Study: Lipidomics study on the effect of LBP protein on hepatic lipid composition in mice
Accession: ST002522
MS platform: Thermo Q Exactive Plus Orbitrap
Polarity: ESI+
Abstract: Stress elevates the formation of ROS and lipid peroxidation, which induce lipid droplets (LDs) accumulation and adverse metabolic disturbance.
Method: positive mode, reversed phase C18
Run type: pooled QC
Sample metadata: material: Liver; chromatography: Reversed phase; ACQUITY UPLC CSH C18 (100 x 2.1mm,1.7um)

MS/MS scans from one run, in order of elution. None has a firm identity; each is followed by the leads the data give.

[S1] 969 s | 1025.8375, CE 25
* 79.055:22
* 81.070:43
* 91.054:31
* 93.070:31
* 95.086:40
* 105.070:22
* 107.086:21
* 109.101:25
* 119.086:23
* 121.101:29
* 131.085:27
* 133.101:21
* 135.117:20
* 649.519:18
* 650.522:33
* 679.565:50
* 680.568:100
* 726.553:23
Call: Best ion formula, uncertain: C67H110NO6+. What was isolated is the M+1 isotope of that ion. (p = 0.73)

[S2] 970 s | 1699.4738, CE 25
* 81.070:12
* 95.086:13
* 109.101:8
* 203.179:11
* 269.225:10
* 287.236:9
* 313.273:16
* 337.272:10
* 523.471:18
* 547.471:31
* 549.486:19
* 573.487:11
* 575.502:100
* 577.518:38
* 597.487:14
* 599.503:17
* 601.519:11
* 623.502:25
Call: Composition C108H196NO12+; not identified further. This ion alone may not settle the call. Some main peaks are unassigned, so the spectrum may be mixed.

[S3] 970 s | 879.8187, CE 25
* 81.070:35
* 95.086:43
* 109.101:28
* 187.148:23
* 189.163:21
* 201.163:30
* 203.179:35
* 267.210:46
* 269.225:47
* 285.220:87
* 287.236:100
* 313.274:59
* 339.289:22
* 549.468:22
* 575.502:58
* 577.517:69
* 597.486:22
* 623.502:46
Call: Composition C55H108NO6+; not identified further. What was isolated is the M+1 isotope of that ion. The spectrum may be mixed.

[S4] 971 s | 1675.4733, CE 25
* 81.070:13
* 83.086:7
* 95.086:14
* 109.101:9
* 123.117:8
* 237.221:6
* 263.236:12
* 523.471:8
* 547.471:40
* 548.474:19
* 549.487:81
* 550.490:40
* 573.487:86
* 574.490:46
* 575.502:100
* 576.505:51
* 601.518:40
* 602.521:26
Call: Composition C106H196NO12+; not identified further. This ion alone may not settle the call. Some main peaks are unassigned, so the spectrum may be mixed.

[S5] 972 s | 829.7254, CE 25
* 81.070:24 "C6H9+"
* 83.086:14 "C6H11+"
* 85.102:9 "C6H13+"
* 95.086:31 "C7H11+"
* 97.101:11 "C7H13+"
* 109.101:20 "C8H13+"
* 121.101:9 "C9H13+"
* 123.117:13 "C9H15+"
* 135.117:9 "C10H15+"
* 313.273:22
* 499.449:23
* 517.460:22 "C34H61O3+"
* 549.486:22
* 573.486:60
* 575.502:17
* 601.518:22 "C39H69O4+"
* 811.716:13 "C53H95O5+ loss of H2O"
* 829.726:100 "C53H97O6+ (precursor)"
Call: Composition C53H97O6+; not identified further. (p = 0.98)

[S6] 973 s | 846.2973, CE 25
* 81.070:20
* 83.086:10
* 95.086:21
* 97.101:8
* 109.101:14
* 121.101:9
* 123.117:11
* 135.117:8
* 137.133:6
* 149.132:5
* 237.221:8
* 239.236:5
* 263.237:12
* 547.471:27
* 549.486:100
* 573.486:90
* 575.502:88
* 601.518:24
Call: Small ions: 137.133 C10H17+, 135.117 C10H15+, 123.117 C9H15+, 121.101 C9H13+, 109.101 C8H13+, 97.101 C7H13+, 95.086 C7H11+, 83.086 C6H11+, 81.070 C6H9+. No formula scored well. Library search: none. The spectrum may be mixed.

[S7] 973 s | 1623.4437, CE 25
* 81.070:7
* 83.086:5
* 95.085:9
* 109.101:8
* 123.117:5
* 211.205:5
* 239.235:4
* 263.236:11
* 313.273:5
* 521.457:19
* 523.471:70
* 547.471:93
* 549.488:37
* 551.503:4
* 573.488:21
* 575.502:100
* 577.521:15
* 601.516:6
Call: Composition C102H192NO12+; not identified further. This ion alone may not settle the call. Some main peaks are unassigned, so the spectrum may be mixed.

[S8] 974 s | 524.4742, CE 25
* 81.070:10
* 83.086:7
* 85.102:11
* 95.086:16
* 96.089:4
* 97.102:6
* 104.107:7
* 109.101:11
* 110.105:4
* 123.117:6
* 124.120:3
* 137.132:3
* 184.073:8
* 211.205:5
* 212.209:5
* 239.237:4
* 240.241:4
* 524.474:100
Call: Small ions: 137.132 C10H17+, 123.117 C9H15+, 109.101 C8H13+, 104.107 C5H14NO+, 97.102 C7H13+, 95.086 C7H11+, 85.102 C6H13+, 83.086 C6H11+, 81.070 C6H9+. Possible markers: 104.107 (choline). No formula scored well. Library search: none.

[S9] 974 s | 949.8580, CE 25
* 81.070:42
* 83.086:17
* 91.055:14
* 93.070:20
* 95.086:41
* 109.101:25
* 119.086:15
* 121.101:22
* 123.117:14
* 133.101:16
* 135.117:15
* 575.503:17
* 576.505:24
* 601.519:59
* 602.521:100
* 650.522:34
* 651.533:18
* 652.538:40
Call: Small ions: 135.117 C10H15+, 133.101 C10H13+, 123.117 C9H15+, 121.101 C9H13+, 119.086 C9H11+, 109.101 C8H13+, 95.086 C7H11+, 93.070 C7H9+, 91.055 C7H7+, 83.086 C6H11+, 81.070 C6H9+. No formula scored well. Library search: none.

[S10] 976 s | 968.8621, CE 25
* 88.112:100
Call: Best ion formula, uncertain: C62H114NO6+. Class: Glycerolipids. (p = 0.83)

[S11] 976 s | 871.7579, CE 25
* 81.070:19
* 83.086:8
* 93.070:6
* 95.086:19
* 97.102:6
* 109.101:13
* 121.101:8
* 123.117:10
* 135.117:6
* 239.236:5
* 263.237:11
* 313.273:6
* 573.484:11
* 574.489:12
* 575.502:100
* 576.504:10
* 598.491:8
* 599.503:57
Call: Best ion formula, uncertain: C55H100NO6+.

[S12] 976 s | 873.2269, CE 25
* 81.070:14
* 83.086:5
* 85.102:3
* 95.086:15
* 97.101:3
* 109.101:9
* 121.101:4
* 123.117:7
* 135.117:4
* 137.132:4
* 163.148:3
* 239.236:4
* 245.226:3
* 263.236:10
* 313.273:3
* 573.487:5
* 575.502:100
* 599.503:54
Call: Small ions: 123.117 C9H15+, 109.101 C8H13+, 95.086 C7H11+, 83.086 C6H11+, 81.070 C6H9+. No formula scored well. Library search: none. The spectrum may be mixed.

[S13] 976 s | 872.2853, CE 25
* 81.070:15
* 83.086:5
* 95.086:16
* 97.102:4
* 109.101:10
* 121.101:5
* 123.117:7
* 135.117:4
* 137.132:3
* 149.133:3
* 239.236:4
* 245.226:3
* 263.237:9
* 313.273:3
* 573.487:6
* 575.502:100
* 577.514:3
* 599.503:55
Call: Small ions: 123.117 C9H15+, 109.101 C8H13+, 95.086 C7H11+, 83.086 C6H11+, 81.070 C6H9+. No formula scored well. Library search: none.

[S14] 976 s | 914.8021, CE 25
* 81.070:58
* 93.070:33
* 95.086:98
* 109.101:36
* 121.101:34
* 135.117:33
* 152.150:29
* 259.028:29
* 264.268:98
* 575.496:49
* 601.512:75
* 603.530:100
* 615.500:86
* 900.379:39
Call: Best ion formula, uncertain: C58H106NO6+. What was isolated is the M+2 isotope of that ion.

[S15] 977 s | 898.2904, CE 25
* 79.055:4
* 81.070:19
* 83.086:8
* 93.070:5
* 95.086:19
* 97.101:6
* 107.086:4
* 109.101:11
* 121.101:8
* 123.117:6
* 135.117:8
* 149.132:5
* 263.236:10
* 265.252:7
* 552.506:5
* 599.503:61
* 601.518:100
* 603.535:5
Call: Small ions: 135.117 C10H15+, 123.117 C9H15+, 121.101 C9H13+, 109.101 C8H13+, 97.101 C7H13+, 95.086 C7H11+, 93.070 C7H9+, 83.086 C6H11+, 81.070 C6H9+. No formula scored well. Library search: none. The spectrum may be mixed.

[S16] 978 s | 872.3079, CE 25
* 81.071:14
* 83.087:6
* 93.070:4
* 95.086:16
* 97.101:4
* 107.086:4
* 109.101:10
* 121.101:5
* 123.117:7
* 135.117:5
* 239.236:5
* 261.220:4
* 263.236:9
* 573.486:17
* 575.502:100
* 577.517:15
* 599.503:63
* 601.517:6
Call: Small ions: 123.117 C9H15+, 121.101 C9H13+, 109.101 C8H13+, 95.086 C7H11+. No formula scored well. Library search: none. The spectrum may be mixed.

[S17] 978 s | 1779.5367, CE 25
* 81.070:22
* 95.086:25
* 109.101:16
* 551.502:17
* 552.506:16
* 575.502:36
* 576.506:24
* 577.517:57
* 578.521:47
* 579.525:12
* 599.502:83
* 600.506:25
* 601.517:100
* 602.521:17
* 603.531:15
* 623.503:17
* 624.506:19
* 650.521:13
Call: Composition C114H204NO12+; not identified further. This ion alone may not settle the call. Some main peaks are unassigned, so the spectrum may be mixed.

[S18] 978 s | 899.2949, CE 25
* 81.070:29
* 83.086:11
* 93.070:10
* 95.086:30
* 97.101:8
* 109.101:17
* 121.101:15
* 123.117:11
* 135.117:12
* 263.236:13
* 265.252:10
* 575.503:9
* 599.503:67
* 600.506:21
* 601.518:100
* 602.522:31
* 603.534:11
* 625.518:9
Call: Small ions: 135.117 C10H15+, 123.117 C9H15+, 121.101 C9H13+, 109.101 C8H13+, 97.101 C7H13+, 95.086 C7H11+, 93.070 C7H9+, 83.086 C6H11+, 81.070 C6H9+. No formula scored well. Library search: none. The spectrum may be mixed.

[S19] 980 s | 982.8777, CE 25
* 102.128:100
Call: Best ion formula, uncertain: C63H116NO6+. (p = 0.82)

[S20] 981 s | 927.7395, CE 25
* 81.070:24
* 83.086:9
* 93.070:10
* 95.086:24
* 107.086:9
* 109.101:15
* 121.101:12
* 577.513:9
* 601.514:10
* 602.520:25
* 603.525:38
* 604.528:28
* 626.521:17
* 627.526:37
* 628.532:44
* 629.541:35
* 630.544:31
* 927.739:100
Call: Best ion formula, uncertain: C59H100NaO6+. A better scan would help confirm this. The spectrum may be mixed.

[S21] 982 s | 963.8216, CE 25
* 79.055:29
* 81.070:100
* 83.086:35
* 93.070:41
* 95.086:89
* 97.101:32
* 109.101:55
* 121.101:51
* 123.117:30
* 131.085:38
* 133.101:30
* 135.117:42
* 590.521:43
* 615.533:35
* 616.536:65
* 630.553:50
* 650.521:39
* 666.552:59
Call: Best ion formula, uncertain: C62H108NO6+.

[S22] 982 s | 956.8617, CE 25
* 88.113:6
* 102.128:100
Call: Best ion formula, uncertain: C61H114NO6+. (p = 0.88)

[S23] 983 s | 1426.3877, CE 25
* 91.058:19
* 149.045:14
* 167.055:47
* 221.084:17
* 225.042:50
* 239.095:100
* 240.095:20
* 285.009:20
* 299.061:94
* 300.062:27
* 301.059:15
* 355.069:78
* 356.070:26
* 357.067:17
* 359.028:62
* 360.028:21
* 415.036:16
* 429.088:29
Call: Likely siloxane background ion. (p = 0.95)

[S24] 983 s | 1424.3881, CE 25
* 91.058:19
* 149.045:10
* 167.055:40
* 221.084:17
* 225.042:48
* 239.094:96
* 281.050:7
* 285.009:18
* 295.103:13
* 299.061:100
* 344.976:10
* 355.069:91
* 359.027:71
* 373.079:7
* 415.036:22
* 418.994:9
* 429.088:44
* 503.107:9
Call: Likely siloxane background ion. (p = 0.95)

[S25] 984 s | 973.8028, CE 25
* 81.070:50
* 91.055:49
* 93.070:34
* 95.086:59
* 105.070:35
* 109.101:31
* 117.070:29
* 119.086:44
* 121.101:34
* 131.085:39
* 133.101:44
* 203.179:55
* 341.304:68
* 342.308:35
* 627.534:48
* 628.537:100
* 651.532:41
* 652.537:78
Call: Composition C63H106NO6+; not identified further. What was isolated is the M+1 isotope of that ion. (p = 0.98)
